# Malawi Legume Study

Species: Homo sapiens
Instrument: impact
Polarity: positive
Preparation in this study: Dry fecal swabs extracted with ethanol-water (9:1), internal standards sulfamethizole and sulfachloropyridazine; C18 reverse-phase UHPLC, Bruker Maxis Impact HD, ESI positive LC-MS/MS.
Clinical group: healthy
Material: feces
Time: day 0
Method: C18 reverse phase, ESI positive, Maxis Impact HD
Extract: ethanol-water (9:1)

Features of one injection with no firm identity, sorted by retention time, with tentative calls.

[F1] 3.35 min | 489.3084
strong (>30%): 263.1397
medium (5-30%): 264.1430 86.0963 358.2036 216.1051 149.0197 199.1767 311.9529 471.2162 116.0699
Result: C26H41N4O5+; most likely C26H40N4O5 as [M+H]+. No structure assigned. A better scan would help confirm this.
Fragment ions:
- 263.1397: C14H19N2O3+
- 149.0197: C3H5N2O5+
- 116.0699: C5H10NO2+
- 86.0963: C5H12N+
Structure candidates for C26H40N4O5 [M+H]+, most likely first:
- CCC(C)C(NC(=O)C(N)CC(C)C)C(=O)N1CCCC1C(=O)NC(Cc1ccccc1)C(=O)O (in silico): 4%
- CCC(C)C(N)C(=O)NC(C(=O)N1CCCC1C(=O)NC(Cc1ccccc1)C(=O)O)C(C)CC (in silico): 3%
- CC(C)CC(N)C(=O)NC(CC(C)C)C(=O)N1CCCC1C(=O)NC(Cc1ccccc1)C(=O)O (in silico): 3%
- CCC(C)C(N)C(=O)NC(CC(C)C)C(=O)N1CCCC1C(=O)NC(Cc1ccccc1)C(=O)O (in silico): 3%
- not listed: 87%

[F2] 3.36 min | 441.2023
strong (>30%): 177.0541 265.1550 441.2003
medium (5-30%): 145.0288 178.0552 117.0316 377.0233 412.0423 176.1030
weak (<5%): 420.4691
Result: Likely Diferuloyl putrescine, COc1cc(C=CC(=O)NCCCCNC(=O)C=Cc2ccc(O)c(OC)c2)ccc1O or a close isomer (C24H28N2O6, [M+H]+). Likely class: Cinnamic acids and derivatives.
Fragment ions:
- 441.2003: C24H29N2O6+ precursor
- 265.1550: C14H21N2O3+
- 177.0541: C10H9O3+
- 145.0288: C9H5O2+
Structure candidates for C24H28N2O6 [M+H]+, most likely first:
- Diferuloyl putrescine, COc1cc(C=CC(=O)NCCCCNC(=O)C=Cc2ccc(O)c(OC)c2)ccc1O: 47%
- COc1ccc(C=CC(=O)NCCCCNC(=O)C=Cc2ccc(OC)c(O)c2)cc1O: 13%
- not listed: 40%

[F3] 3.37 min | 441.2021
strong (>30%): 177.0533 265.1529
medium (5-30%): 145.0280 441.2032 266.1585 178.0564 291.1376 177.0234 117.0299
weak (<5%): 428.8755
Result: Composition C24H29N2O6+; not identified further. A better scan would help confirm this.

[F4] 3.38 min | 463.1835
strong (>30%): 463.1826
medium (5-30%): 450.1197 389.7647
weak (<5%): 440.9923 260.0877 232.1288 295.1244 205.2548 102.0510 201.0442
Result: Ion formula probably C24H28N2NaO6+. A better scan would help confirm this.

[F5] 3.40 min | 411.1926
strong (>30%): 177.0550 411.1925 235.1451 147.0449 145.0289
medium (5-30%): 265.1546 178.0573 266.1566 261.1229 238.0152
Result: Tentatively COc1cc(C=CC(=O)NCCCCNC(=O)C=Cc2ccc(O)cc2)ccc1O (C23H26N2O5, [M+H]+). Likely class: Cinnamic acids and derivatives.
Fragment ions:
- 411.1925: C23H27N2O5+ precursor
- 265.1546: C14H21N2O3+
- 261.1229: C14H17N2O3+
- 235.1451: C13H19N2O2+
- 177.0550: C10H9O3+
- 147.0449: C9H7O2+
- 145.0289: C9H5O2+
Structure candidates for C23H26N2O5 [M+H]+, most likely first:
- COc1cc(C=CC(=O)NCCCCNC(=O)C=Cc2ccc(O)cc2)ccc1O: 68%
- Coumaroyl feruloylputrescine, COc1cc(C=CC(=O)N(CCCCN)C(=O)C=Cc2ccc(O)cc2)ccc1O: 4%
- not listed: 28%

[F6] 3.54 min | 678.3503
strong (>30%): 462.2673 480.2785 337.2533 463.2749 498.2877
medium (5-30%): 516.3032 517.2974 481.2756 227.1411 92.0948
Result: Composition C32H56NO12S+; not identified further. A better scan would help confirm this.
Fragment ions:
- 517.2974: C30H45O5S+
- 516.3032: C22H46NO12+
- 498.2877: C26H44NO6S+
- 481.2756: C30H41O3S+
- 480.2785: C26H42NO5S+
- 463.2749: C26H41NO4S+•
- 337.2533: C24H33O+

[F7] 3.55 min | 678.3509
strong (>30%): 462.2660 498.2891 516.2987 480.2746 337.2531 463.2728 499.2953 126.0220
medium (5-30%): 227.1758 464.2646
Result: Tentatively CC(CCC(=O)NCCS(=O)(=O)O)C1CCC2C3C(O)CC4CC(OC5OC(CO)C(O)C(O)C5O)CCC4(C)C3CC(O)C12C or a related isomer (C32H55NO12S, [M+H]+).
Fragment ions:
- 516.2987: C26H46NO7S+
- 498.2891: C26H44NO6S+
- 480.2746: C29H38NO5+
- 464.2646: C25H38NO7+
- 463.2728: C23H43O7S+
- 337.2531: C24H33O+
- 126.0220: C2H8NO3S+
Structure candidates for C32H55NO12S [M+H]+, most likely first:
- CC(CCC(=O)NCCS(=O)(=O)O)C1CCC2C3C(O)CC4CC(OC5OC(CO)C(O)C(O)C5O)CCC4(C)C3CC(O)C12C: 11%
- not listed: 89%

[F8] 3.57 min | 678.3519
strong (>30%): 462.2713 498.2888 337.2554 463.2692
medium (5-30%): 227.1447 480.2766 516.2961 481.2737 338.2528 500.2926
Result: Tentatively CC(CCC(=O)NCCS(=O)(=O)O)C1CCC2C3C(O)CC4CC(OC5OC(CO)C(O)C(O)C5O)CCC4(C)C3CC(O)C12C or a related isomer (C32H55NO12S, [M+H]+).
Fragment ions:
- 516.2961: C29H42NO7+
- 498.2888: C26H44NO6S+
- 463.2692: C26H39O7+
- 462.2713: C22H40NO9+
- 337.2554: C21H37OS+
Structure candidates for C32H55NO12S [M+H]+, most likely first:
- CC(CCC(=O)NCCS(=O)(=O)O)C1CCC2C3C(O)CC4CC(OC5OC(CO)C(O)C(O)C5O)CCC4(C)C3CC(O)C12C: 40%
- not listed: 60%

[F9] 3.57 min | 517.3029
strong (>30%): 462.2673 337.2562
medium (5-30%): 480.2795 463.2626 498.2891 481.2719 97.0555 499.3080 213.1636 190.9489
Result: No annotation.

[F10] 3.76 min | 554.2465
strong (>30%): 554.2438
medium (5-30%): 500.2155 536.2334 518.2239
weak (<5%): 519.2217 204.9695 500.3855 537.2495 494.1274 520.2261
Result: Precursor loses 3 H2O to 500.2155.

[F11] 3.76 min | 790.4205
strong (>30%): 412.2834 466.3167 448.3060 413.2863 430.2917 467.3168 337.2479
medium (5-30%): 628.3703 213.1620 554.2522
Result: Precursor loses C12H20O10 to 466.3167.

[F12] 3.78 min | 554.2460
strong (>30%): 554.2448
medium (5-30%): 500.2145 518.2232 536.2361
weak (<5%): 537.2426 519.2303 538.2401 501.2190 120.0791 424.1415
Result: Precursor loses H2O to 536.2361, 3 H2O to 500.2145.

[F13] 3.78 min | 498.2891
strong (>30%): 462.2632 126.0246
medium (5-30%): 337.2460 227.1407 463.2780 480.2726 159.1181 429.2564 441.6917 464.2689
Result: Composition C26H44NO6S+; not identified further.

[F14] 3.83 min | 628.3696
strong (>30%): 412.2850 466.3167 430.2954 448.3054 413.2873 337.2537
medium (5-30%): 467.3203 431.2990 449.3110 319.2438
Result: C32H54NO11+; most likely C32H53NO11 as [M+H]+. No structure assigned. Likely class: Steroids and steroid derivatives.
Fragment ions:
- 466.3167: C26H44NO6+
- 448.3054: C26H42NO5+
- 430.2954: C26H40NO4+
- 337.2537: C24H33O+
Structure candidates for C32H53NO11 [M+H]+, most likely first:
- CC(CCC(=O)NCC(=O)O)C1CCC2C3C(O)CC4CC(OC5OC(CO)C(O)C(O)C5O)CCC4(C)C3CC(O)C12C (in silico): 8%
- CC(CCC(=O)NCC(=O)O)C1CCC2C3C(O)CC4CC(O)CCC4(C)C3CC(OC3OC(CO)C(O)C(O)C3O)C12C (in silico): 3%
- not listed: 89%

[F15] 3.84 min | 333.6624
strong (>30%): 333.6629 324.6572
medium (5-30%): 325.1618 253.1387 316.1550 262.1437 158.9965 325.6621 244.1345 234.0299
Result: Unassigned.

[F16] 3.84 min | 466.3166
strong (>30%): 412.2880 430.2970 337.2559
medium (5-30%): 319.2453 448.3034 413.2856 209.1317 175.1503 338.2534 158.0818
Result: Composition C26H44NO6+; not identified further.

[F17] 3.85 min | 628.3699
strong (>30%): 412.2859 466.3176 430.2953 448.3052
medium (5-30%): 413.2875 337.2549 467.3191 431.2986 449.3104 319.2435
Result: C32H54NO11+; most likely C32H53NO11 as [M+H]+. No structure assigned.

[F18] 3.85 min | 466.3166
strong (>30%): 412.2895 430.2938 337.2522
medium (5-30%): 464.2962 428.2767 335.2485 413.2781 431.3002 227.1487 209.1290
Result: Composition C26H44NO6+; not identified further.

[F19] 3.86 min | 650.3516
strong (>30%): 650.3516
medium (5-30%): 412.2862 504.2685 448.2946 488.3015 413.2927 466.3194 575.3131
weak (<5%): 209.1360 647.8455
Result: Ion formula probably C32H53NNaO11+. A better scan would help confirm this.

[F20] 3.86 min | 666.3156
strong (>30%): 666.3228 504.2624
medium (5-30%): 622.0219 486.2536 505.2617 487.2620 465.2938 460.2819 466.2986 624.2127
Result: Precursor loses C6H10O5 to 504.2624, C6H12O6 to 486.2536.

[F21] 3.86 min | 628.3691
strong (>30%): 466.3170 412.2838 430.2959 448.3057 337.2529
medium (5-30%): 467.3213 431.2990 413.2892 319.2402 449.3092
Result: C32H54NO11+; most likely C32H53NO11 as [M+H]+. No structure assigned. Likely class: Steroids and steroid derivatives.
Fragment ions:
- 466.3170: C26H44NO6+
- 448.3057: C26H42NO5+
- 430.2959: C26H40NO4+
- 412.2838: C23H40O6+•
- 337.2529: C24H33O+
Structure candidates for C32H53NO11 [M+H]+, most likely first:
- CC(CCC(=O)NCC(=O)O)C1CCC2C3C(O)CC4CC(OC5OC(CO)C(O)C(O)C5O)CCC4(C)C3CC(O)C12C (in silico): 8%
- CC(CCC(=O)NCC(=O)O)C1CCC2C3C(O)CC4CC(O)CCC4(C)C3CC(OC3OC(CO)C(O)C(O)C3O)C12C (in silico): 3%
- not listed: 89%

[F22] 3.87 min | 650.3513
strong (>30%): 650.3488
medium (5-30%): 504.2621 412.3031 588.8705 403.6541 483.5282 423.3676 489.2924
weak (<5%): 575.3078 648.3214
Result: Ion formula probably C32H53NNaO11+. A better scan would help confirm this.

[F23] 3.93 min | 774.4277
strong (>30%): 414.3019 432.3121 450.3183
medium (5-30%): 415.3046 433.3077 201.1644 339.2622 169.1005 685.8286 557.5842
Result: Ion formula probably C38H64NO15+. Another ion of the same compound would help confirm this.
Fragment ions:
- 432.3121: C26H42NO4+
- 414.3019: C26H40NO3+
- 201.1644: C15H21+
- 169.1005: C13H13+

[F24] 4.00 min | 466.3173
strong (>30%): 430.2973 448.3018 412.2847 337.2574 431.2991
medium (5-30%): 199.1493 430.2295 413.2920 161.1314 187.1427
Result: C26H44NO6+; most likely C26H43NO6 as [M+H]+. No structure assigned.

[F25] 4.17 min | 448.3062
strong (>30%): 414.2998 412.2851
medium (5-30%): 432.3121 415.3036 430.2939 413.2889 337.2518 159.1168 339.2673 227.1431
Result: Composition C26H42NO5+; not identified further.

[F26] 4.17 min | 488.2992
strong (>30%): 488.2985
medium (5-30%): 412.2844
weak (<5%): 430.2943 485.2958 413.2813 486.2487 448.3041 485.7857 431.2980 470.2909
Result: glycocholic acid, CC(CCC(=O)NCC(=O)O)C1CCC2C3C(O)CC4CC(O)CCC4(C)C3CC(O)C12C or a close isomer (C26H43NO6, [M+Na]+).

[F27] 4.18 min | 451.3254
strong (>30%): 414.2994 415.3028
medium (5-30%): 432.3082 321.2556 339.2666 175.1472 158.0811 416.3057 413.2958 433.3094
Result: By mass alone: 158.0811 C7H12NO3+.

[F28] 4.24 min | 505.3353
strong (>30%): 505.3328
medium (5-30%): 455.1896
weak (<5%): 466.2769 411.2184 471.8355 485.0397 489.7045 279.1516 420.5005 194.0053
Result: Composition C24H50NaO9+; not identified further. Another ion of the same compound would help confirm this.

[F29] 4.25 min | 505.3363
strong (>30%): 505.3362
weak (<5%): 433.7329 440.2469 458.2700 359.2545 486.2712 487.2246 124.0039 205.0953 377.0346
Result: Ion formula probably C24H50NaO9+. Another ion of the same compound would help confirm this.

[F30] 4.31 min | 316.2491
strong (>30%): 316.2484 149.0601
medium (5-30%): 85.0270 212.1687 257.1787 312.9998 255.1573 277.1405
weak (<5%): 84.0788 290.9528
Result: Composition C17H34NO4+; not identified further. A better scan would help confirm this.

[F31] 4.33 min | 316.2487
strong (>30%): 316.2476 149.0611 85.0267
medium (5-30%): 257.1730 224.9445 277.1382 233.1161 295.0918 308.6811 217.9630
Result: Composition C17H34NO4+; not identified further. A better scan would help confirm this.

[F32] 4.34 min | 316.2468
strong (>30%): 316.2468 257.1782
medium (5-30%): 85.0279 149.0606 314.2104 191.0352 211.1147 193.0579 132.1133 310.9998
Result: Composition C17H34NO4+; not identified further. A better scan would help confirm this.

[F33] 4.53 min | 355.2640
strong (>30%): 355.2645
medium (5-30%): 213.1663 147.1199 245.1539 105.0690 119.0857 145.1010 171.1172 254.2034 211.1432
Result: Composition C24H35O2+; not identified further.

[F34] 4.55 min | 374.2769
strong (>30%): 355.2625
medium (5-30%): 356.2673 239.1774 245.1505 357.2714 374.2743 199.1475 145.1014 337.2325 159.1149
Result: By mass alone: 145.1014 C11H13+.
